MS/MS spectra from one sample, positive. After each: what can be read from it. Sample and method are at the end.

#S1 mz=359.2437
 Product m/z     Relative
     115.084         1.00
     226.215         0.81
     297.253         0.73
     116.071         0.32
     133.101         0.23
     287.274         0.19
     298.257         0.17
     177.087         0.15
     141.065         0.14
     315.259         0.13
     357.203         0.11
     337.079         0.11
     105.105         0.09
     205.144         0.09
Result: By mass alone: 116.071 C5H10NO2+. Retention 4.7 min.

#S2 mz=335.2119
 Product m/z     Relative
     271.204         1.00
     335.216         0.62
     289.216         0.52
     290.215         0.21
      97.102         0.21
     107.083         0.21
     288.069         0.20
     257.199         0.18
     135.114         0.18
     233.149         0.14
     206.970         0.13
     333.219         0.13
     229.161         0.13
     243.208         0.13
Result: Best ion formula, uncertain: C20H29O4+. The selected precursor is its M+2 isotope peak. Retention 4.7 min.

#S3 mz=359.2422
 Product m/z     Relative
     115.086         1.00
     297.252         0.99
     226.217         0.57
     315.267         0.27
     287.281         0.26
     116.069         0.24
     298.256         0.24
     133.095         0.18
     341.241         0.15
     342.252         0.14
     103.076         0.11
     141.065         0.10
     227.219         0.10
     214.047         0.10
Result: By mass alone: 116.069 C5H10NO2+, 115.086 C5H11N2O+. Retention 4.7 min.

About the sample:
Organism or sample type: Homo sapiens
Instrument: maXis
Preparation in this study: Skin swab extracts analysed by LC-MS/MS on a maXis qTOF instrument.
Material: skin swab extract
Title: skin swabs
